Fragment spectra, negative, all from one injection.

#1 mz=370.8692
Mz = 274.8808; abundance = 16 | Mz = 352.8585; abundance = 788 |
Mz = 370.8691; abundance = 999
Reads as inorganic or metal-containing ion. (p = 0.80). Eluted at 17.5 min. CE 30.

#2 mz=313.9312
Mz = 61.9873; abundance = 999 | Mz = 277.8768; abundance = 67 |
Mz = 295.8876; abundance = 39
Reads as inorganic or metal-containing ion. (p = 0.80). Eluted at 17.5 min. CE 30.

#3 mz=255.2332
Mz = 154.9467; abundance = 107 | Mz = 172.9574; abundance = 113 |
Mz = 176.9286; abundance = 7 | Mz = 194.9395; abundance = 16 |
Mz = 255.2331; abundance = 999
Tentative composition C16H31O2-. Eluted at 17.5 min. CE 30.

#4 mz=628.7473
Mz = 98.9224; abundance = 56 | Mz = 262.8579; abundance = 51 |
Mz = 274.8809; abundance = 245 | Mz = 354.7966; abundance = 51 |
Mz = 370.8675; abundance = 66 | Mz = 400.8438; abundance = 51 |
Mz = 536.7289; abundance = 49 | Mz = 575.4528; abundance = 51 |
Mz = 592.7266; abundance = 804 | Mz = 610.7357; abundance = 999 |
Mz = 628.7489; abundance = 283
Reads as inorganic or metal-containing ion. (p = 0.80). Eluted at 17.6 min. CE 30.

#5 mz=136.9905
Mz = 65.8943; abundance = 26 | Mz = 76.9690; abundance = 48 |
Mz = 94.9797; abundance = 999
Reads as inorganic or metal-containing ion. This scan alone may not settle the call. (p = 0.72). Eluted at 17.6 min. CE 30.

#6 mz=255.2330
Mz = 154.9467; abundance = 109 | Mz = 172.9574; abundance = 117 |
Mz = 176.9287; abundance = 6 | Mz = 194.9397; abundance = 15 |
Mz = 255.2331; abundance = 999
Tentative composition C16H31O2-. Eluted at 17.6 min. CE 30.

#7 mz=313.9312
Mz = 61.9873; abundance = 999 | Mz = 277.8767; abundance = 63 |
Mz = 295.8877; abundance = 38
Reads as inorganic or metal-containing ion. (p = 0.80). Eluted at 17.6 min. CE 30.

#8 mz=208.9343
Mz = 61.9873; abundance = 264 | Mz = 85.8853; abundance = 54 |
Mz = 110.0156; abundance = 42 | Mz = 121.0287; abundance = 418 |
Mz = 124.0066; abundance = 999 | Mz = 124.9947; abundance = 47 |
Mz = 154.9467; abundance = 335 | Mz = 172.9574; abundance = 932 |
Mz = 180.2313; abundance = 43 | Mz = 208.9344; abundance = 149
Reads as metal adduct ion. (p = 0.69). Eluted at 17.5 min. CE 30.

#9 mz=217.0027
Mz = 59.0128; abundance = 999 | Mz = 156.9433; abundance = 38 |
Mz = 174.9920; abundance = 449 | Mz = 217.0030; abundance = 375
Mass differences fit C2H2O to 174.9920. Ranked ion formulas (unconfirmed): C4H11O6P2- (79% of fragment height). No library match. Eluted at 17.5 min. CE 30.

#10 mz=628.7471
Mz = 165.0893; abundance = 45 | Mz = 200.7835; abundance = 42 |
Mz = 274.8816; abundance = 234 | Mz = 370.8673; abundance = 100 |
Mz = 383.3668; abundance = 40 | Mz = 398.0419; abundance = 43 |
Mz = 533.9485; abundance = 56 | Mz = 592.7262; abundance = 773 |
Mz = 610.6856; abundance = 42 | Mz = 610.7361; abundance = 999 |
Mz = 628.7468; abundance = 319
Reads as inorganic or metal-containing ion. (p = 0.80). Eluted at 17.5 min. CE 30.

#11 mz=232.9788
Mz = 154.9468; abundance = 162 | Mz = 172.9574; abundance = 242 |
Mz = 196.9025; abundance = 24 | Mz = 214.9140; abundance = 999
Reads as inorganic or metal-containing ion. (p = 0.80) The spectrum may be mixed. Eluted at 17.6 min. CE 30.

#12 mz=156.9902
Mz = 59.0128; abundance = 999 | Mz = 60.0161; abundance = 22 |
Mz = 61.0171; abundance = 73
Mass differences fit H3PO4 to 59.0128. Formula: undetermined. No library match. The spectrum may be mixed. Eluted at 17.5 min. CE 30.

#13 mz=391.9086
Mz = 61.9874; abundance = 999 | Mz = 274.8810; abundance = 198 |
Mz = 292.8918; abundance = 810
Reads as inorganic or metal-containing ion. (p = 0.80). Eluted at 17.5 min. CE 30.

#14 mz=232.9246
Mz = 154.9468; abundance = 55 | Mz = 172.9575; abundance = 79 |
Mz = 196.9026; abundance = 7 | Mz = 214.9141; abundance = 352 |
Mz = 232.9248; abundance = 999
Reads as inorganic or metal-containing ion. (p = 0.80). Eluted at 17.5 min. CE 30.

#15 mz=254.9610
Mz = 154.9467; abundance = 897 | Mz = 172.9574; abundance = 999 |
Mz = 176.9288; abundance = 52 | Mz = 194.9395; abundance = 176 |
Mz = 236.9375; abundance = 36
Reads as inorganic or metal-containing ion. (p = 0.80) The spectrum may be mixed. Eluted at 17.5 min. CE 30.

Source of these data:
Sample origin: Mus musculus
MS platform: Thermo Q Exactive HF-X Orbitrap
Preparation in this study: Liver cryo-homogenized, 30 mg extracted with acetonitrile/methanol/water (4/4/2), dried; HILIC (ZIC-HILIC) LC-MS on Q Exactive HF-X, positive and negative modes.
Extract: acetonitrile/methanol/water 4/4/2
Treatment: fasting 18 h
Material: Liver
Genotype: hepatic Pptc7 knockout
Method: HILIC negative mode
Project: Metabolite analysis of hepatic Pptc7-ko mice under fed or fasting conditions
